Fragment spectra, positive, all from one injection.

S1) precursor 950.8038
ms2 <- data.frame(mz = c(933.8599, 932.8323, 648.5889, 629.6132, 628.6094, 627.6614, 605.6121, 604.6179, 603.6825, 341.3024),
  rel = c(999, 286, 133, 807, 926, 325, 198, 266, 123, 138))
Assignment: Ion formula probably C61H106NO6+. What was isolated is the M+2 isotope of that ion. RT 70.6 min.

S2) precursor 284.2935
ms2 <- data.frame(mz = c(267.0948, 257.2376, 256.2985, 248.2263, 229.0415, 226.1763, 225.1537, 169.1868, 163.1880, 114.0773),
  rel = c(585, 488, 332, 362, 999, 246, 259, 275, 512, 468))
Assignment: Ion formula C18H38NO+; adduct and structure open. RT 70.7 min.

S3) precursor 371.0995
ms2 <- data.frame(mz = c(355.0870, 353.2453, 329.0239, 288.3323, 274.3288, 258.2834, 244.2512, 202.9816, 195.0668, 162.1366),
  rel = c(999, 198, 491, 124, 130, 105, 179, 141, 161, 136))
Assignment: Reads as siloxane background ion. A better scan would help confirm this. RT 72.0 min.

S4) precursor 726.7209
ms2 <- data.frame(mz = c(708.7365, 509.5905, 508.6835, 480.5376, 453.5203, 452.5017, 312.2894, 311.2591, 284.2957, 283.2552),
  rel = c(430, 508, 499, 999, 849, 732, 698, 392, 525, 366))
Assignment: Ion formula probably C46H94NO4+. What was isolated is the M+2 isotope of that ion. RT 72.2 min.

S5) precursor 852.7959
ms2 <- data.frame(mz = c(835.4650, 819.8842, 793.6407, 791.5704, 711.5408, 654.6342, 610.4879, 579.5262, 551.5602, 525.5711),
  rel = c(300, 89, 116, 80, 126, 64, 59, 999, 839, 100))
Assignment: Ion formula probably C53H106NO6+. RT 72.5 min.

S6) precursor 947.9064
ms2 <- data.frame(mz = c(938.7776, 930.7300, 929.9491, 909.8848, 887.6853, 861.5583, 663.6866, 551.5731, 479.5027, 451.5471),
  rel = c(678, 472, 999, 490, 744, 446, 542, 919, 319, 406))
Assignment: Ion formula probably C60H119N2O5+. This ion alone may not settle the call. RT 72.7 min.

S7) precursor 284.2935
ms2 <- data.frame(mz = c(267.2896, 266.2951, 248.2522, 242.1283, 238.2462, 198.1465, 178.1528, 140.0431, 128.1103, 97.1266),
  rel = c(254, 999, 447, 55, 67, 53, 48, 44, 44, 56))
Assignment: Ion formula probably C18H38NO+. RT 72.8 min.

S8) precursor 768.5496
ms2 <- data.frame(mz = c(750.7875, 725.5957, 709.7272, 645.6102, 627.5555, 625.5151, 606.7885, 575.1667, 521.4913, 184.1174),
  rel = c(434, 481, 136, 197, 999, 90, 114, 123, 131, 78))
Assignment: Ion formula probably C43H79NO8P+. RT 73.0 min.

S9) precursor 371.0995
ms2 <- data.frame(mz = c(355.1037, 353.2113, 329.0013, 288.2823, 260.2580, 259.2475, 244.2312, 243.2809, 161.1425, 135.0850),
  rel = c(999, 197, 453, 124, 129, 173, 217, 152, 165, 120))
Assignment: Reads as siloxane background ion. A better scan would help confirm this. RT 73.1 min.

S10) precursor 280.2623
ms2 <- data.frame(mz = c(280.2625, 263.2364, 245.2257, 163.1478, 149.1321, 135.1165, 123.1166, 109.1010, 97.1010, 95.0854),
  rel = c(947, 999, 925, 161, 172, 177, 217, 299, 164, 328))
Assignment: C18H34NO+; most likely C18H33NO as [M+H]+. No structure assigned. RT 73.7 min.
Peak formulas, by exact mass: 95.0854 C7H11+ (loss of C11H23NO) | 97.1010 C7H13+ (loss of C11H21NO) | 109.1010 C8H13+ (loss of C10H21NO) | 123.1166 C9H15+ (loss of C9H19NO) | 135.1165 C10H15+ (loss of C8H19NO) | 149.1321 C11H17+ (loss of C7H17NO) | 163.1478 C12H19+ (loss of C6H15NO) | 245.2257 C18H29+ (loss of H2O + NH3) | 263.2364 C18H31O+ (loss of NH3) | 280.2625 C18H34NO+ precursor

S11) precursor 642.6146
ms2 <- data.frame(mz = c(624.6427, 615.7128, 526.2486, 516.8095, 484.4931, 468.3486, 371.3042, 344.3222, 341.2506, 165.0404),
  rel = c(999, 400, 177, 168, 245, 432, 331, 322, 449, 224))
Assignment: Ion formula probably C43H80NO2+. A better scan would help confirm this. RT 74.0 min.

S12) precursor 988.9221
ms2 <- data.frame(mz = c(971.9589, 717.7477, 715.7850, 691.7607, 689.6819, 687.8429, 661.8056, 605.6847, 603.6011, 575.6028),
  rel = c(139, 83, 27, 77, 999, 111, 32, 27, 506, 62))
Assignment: C63H122NO6+; most likely C63H118O6 as [M+NH4]+. No structure assigned. RT 74.1 min.
Peak formulas, by exact mass: 689.6819 C46H89O3+ | 717.7477 C49H97O2+

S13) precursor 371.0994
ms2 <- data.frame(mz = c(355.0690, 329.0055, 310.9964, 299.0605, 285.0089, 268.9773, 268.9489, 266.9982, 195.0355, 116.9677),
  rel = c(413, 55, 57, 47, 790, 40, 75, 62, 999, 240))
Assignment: Reads as siloxane background ion. RT 74.2 min.

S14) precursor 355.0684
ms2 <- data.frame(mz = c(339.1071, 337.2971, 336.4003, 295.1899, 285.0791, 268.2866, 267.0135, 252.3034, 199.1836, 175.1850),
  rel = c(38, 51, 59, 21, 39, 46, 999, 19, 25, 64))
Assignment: Reads as siloxane background ion. A better scan would help confirm this. RT 74.3 min.

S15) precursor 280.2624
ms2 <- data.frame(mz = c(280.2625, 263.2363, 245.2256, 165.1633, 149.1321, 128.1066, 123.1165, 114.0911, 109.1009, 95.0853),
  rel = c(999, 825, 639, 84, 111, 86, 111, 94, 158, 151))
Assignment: C18H34NO+; most likely C18H33NO as [M+H]+. No structure assigned. Likely class: Fatty Acyls. RT 74.7 min.
Peak formulas, by exact mass: 95.0853 C7H11+ (loss of C11H23NO) | 109.1009 C8H13+ (loss of C10H21NO) | 114.0911 C6H12NO+ (loss of C12H22) | 123.1165 C9H15+ (loss of C9H19NO) | 128.1066 C7H14NO+ (loss of C11H20) | 149.1321 C11H17+ (loss of C7H17NO) | 165.1633 C12H21+ (loss of C6H13NO) | 245.2256 C18H29+ (loss of H2O + NH3) | 263.2363 C18H31O+ (loss of NH3) | 280.2625 C18H34NO+ precursor

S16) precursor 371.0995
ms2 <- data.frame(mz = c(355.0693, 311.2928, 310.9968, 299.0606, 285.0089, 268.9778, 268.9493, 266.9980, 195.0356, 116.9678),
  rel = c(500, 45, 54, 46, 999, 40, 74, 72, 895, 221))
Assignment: Reads as siloxane background ion. RT 75.2 min.

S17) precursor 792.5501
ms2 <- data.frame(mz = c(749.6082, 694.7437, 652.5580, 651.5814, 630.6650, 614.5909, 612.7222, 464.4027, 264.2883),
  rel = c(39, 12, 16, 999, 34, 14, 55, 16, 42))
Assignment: Ion formula probably C45H79NO8P+. RT 75.3 min.

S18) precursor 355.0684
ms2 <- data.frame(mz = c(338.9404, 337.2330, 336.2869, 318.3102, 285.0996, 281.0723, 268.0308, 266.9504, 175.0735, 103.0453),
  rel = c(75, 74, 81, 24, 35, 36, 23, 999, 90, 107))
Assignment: Reads as siloxane background ion. A better scan would help confirm this. RT 75.4 min.

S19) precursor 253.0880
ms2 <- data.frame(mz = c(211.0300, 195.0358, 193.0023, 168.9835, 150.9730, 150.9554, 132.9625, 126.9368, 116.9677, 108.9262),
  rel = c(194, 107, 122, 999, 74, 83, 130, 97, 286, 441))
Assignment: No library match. Formula: undetermined. RT 76.1 min.

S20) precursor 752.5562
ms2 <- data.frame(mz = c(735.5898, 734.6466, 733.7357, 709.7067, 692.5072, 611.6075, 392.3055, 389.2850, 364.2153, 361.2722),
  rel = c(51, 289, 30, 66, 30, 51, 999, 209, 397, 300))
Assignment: Ion formula probably C43H79NO7P+. Likely class: Glycerophospholipids. RT 76.2 min.
Peak formulas, by exact mass: 361.2722 C23H37O3+ | 364.2153 C21H33O3P+•

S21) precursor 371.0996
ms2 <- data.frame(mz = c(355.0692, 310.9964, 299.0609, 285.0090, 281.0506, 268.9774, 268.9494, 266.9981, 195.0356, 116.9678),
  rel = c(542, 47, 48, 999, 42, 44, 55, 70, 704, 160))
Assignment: Reads as siloxane background ion. RT 76.4 min.

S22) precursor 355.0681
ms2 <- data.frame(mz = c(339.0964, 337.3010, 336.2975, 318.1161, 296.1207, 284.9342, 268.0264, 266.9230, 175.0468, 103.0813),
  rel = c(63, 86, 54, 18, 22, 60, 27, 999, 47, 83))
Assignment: Reads as siloxane background ion. A better scan would help confirm this. RT 76.6 min.

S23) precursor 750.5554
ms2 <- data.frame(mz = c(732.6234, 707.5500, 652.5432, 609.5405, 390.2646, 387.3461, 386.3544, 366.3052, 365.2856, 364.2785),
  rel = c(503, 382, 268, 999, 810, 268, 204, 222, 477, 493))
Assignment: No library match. Formula: undetermined. Precursor loses HNCO to 707.5500, C2H8NO4P to 609.5405. RT 77.1 min.

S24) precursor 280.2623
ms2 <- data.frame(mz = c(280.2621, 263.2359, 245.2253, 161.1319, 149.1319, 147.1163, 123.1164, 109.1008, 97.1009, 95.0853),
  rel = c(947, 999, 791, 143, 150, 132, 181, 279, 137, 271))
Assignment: C18H34NO+; most likely C18H33NO as [M+H]+. No structure assigned. Likely class: Fatty Acyls. RT 77.3 min.
Peak formulas, by exact mass: 95.0853 C7H11+ (loss of C11H23NO) | 97.1009 C7H13+ (loss of C11H21NO) | 109.1008 C8H13+ (loss of C10H21NO) | 123.1164 C9H15+ (loss of C9H19NO) | 147.1163 C11H15+ (loss of C7H19NO) | 149.1319 C11H17+ (loss of C7H17NO) | 245.2253 C18H29+ (loss of H2O + NH3) | 263.2359 C18H31O+ (loss of NH3) | 280.2621 C18H34NO+ precursor

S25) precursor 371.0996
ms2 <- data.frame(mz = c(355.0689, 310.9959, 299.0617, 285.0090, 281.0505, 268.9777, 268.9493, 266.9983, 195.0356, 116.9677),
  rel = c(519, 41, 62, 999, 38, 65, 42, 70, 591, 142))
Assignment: Reads as siloxane background ion. RT 77.5 min.

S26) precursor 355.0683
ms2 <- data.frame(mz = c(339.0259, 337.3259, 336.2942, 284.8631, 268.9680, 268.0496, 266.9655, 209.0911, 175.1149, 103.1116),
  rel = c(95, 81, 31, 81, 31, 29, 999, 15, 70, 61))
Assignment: Reads as siloxane background ion. A better scan would help confirm this. RT 77.6 min.

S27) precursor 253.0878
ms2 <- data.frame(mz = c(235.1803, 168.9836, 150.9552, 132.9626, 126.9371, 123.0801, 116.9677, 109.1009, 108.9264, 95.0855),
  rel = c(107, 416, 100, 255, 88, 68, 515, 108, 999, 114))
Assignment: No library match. Formula: undetermined. Small ions: 123.0801 C8H11O+, 109.1009 C8H13+, 95.0855 C7H11+. RT 78.5 min.

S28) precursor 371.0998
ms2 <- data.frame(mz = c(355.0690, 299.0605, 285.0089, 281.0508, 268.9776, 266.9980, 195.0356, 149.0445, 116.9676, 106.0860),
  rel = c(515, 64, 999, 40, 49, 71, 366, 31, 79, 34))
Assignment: Reads as siloxane background ion. RT 78.6 min.

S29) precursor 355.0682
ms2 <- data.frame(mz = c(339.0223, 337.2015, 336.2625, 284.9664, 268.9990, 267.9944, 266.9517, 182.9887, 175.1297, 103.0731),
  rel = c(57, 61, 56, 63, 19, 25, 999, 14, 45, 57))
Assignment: Reads as siloxane background ion. A better scan would help confirm this. RT 78.8 min.

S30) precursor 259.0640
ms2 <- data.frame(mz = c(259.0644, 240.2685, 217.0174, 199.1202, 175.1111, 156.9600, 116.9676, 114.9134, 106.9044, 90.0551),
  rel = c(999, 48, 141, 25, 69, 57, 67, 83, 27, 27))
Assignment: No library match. Formula: undetermined. Precursor loses C3H6 to 217.0174. RT 79.3 min.

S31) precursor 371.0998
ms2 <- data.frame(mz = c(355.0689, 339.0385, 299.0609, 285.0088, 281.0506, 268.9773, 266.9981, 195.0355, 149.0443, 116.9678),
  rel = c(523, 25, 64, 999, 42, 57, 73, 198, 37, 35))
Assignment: Reads as siloxane background ion. A better scan would help confirm this. RT 79.7 min.

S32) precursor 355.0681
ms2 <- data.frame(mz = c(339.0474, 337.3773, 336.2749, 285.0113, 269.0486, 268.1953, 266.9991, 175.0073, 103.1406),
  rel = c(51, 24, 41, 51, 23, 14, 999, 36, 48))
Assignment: Reads as siloxane background ion. A better scan would help confirm this. RT 79.9 min.

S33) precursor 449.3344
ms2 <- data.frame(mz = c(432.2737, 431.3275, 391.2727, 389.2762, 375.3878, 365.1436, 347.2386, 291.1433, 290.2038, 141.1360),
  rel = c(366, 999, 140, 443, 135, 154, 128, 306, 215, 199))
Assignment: Ion formula probably C26H45N2O4+. RT 80.4 min.

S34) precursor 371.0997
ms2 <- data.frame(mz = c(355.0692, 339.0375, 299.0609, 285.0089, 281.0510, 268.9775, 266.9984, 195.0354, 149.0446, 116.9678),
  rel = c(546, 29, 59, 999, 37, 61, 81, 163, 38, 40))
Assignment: Reads as siloxane background ion. RT 80.8 min.

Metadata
Sample origin: Mus musculus
MS platform: LTQ Orbitrap Velos
Sample: time: 2 days; extract: MPLEx chloroform/methanol, lipid phase; treatment: mock (PBS); method: LC-MS/MS lipidomics, positive mode, C18 150 mm; strain: C57BL/6J; material: brain cortex
Title: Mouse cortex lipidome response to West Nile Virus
